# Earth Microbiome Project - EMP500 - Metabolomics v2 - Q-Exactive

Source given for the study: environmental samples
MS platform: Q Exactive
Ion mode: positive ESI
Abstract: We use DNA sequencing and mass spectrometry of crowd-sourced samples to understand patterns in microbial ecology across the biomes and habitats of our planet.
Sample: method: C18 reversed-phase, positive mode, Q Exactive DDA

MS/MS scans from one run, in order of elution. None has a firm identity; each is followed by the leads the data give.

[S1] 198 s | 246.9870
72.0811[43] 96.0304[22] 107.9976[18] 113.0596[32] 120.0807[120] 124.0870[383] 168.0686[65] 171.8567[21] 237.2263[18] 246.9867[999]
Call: No confident formula. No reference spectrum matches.

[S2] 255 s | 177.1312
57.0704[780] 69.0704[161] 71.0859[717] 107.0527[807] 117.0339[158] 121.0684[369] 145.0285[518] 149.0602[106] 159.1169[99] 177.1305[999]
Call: Tentative composition C9H21OS+. The call may need more than this one scan. Confidence 0.67.
Fragment ions: 57.0704 = C4H9+ | 69.0704 = C5H9+ | 71.0859 = C5H11+ | 107.0527 = C4H11OS+ (loss of C5H10) | 121.0684 = C5H13OS+ (loss of C4H8) | 177.1305 = C9H21OS+ (precursor)

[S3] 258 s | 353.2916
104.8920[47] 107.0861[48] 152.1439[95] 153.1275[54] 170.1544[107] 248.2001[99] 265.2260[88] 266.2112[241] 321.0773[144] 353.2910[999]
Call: Tentative composition C19H37N4O2+. This scan alone may not settle the call. Confidence 0.88.
Fragment ions: 107.0861 = C8H11+ | 152.1439 = C10H18N+ | 153.1275 = C10H17O+ | 170.1544 = C10H20NO+ | 266.2112 = C16H28NO2+ (loss of C3H9N3) | 353.2910 = C19H37N4O2+ (precursor)

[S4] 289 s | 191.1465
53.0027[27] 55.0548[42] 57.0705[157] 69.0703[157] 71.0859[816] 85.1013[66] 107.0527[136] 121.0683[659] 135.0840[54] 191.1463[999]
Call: C10H23OS+; most likely C10H22OS as [M+H]+. No structure assigned. Confidence 0.86.
Fragment ions: 55.0548 = C4H7+ | 57.0705 = C4H9+ | 69.0703 = C5H9+ | 71.0859 = C5H11+ | 85.1013 = C6H13+ | 107.0527 = C4H11OS+ (loss of C6H12) | 121.0683 = C5H13OS+ (loss of C5H10) | 135.0840 = C6H15OS+ (loss of C4H8) | 191.1463 = C10H23OS+ (precursor)

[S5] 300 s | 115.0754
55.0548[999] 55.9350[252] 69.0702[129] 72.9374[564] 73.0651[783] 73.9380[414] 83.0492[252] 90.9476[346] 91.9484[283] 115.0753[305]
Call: The ion is C6H11O2+.

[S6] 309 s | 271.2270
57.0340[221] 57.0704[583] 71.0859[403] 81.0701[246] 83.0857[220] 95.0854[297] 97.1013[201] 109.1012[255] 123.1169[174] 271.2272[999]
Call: Likely the lipid MG 13:0 (C16H32O4, [M+H-H2O]+). Confidence 0.87.
Fragment ions: 57.0340 = C3H5O+ | 57.0704 = C4H9+ | 71.0859 = C5H11+ | 81.0701 = C6H9+ | 83.0857 = C6H11+ | 95.0854 = C7H11+ | 97.1013 = C7H13+ | 109.1012 = C8H13+ | 123.1169 = C9H15+ | 271.2272 = C16H31O3+ (precursor)

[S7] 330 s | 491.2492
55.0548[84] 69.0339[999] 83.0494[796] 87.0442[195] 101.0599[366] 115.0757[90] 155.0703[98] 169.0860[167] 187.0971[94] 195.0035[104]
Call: C23H39O11+; most likely C23H38O11 as [M+H]+. No structure assigned. Confidence 0.89.
Fragment ions: 55.0548 = C4H7+ | 69.0339 = C4H5O+ | 83.0494 = C5H7O+ | 87.0442 = C4H7O2+ | 101.0599 = C5H9O2+ | 115.0757 = C6H11O2+ | 155.0703 = C8H11O3+ | 169.0860 = C9H13O3+ | 187.0971 = C9H15O4+

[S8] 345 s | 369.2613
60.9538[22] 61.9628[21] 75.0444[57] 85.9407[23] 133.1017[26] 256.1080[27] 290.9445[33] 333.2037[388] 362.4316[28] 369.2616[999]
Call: By mass alone: 133.1017 C10H13+, 75.0444 C3H7O2+. No confident formula. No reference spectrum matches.

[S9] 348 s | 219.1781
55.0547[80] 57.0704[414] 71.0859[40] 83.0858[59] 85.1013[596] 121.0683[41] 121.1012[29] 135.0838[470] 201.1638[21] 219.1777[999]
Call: C12H27OS+; most likely C12H26OS as [M+H]+. No structure assigned. Confidence 0.84.
Fragment ions: 55.0547 = C4H7+ | 57.0704 = C4H9+ | 71.0859 = C5H11+ | 83.0858 = C6H11+ | 85.1013 = C6H13+ | 121.0683 = C5H13OS+ (loss of C7H14) | 135.0838 = C6H15OS+ (loss of C6H12) | 219.1777 = C12H27OS+ (precursor)

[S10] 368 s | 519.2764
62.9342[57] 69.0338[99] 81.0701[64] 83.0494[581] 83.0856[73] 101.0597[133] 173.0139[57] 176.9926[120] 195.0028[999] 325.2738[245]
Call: By mass alone: 101.0597 C5H9O2+, 83.0856 C6H11+, 83.0494 C5H7O+, 81.0701 C6H9+, 69.0338 C4H5O+. No confident formula. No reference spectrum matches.

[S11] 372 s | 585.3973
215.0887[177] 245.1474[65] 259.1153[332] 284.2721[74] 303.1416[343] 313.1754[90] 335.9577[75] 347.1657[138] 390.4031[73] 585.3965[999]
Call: Tentative composition C30H58NaO9+. This scan alone may not settle the call. Confidence 0.69.
Fragment ions: 215.0887 = C8H16NaO5+ | 259.1153 = C10H20NaO6+ | 303.1416 = C12H24NaO7+ | 585.3965 = C30H58NaO9+ (precursor)

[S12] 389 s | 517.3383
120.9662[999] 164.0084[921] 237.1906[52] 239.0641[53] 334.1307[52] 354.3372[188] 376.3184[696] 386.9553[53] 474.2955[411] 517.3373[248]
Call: The ion is C24H51N2NaO6P+. Confidence 0.98.
Fragment ions: 164.0084 = C2H8NNaO4P+ | 354.3372 = C22H44NO2+ | 376.3184 = C22H43NNaO2+ | 474.2955 = C22H46NNaO6P+ (loss of C2H5N) | 517.3373 = C24H51N2NaO6P+ (precursor)

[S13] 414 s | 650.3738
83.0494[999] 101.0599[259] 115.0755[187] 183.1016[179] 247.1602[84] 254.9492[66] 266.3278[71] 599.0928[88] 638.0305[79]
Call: C31H56NO13+; most likely C31H52O13 as [M+NH4]+. No structure assigned. Confidence 0.82.
Fragment ions: 83.0494 = C5H7O+ | 101.0599 = C5H9O2+ | 115.0755 = C6H11O2+ | 183.1016 = C10H15O3+
Ranked candidates for C31H52O13 [M+NH4]+: COC(=O)C(OC(=O)C(OC(=O)C(OC(=O)C(OC(=O)C(OC(=O)C(O)C(C)C)C(C)C)C(C)C)C(C)C)C(C)C)C(C)C 10% | none of these 90%

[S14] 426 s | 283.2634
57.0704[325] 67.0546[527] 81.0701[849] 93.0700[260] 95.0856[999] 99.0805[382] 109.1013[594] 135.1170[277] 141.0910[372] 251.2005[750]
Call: C18H35O2+; most likely C18H34O2 as [M+H]+. No structure assigned. Confidence 0.78.
Fragment ions: 57.0704 = C4H9+ | 67.0546 = C5H7+ | 81.0701 = C6H9+ | 93.0700 = C7H9+ | 95.0856 = C7H11+ | 99.0805 = C6H11O+ | 109.1013 = C8H13+ | 135.1170 = C10H15+ | 141.0910 = C8H13O2+

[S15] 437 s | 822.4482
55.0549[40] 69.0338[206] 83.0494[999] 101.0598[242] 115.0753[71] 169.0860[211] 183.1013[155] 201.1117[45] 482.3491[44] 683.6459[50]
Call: Tentative composition C39H68NO17+. Confidence 0.51.
Fragment ions: 55.0549 = C4H7+ | 69.0338 = C4H5O+ | 83.0494 = C5H7O+ | 101.0598 = C5H9O2+ | 115.0753 = C6H11O2+ | 169.0860 = C9H13O3+ | 183.1013 = C10H15O3+ | 201.1117 = C10H17O4+ | 482.3491 = C27H48NO6+

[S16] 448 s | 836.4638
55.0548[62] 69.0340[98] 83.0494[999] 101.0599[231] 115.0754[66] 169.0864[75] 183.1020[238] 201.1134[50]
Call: By mass alone: 169.0864 C9H13O3+, 115.0754 C6H11O2+, 101.0599 C5H9O2+, 83.0494 C5H7O+, 69.0340 C4H5O+. No confident formula. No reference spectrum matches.

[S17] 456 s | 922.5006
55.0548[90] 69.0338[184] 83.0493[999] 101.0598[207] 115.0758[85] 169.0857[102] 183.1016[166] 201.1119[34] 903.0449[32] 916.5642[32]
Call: By mass alone: 115.0758 C6H11O2+, 101.0598 C5H9O2+, 83.0493 C5H7O+, 69.0338 C4H5O+. No confident formula. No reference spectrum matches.

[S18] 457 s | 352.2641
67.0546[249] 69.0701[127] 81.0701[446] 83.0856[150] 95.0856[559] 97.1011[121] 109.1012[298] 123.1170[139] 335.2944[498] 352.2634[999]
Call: Tentative composition C24H34NO+. Another ion of the same compound would help confirm this. Confidence 0.65.
Fragment ions: 67.0546 = C5H7+ | 69.0701 = C5H9+ | 81.0701 = C6H9+ | 83.0856 = C6H11+ | 95.0856 = C7H11+ | 97.1011 = C7H13+ | 109.1012 = C8H13+ | 123.1170 = C9H15+ | 352.2634 = C24H34NO+ (precursor)
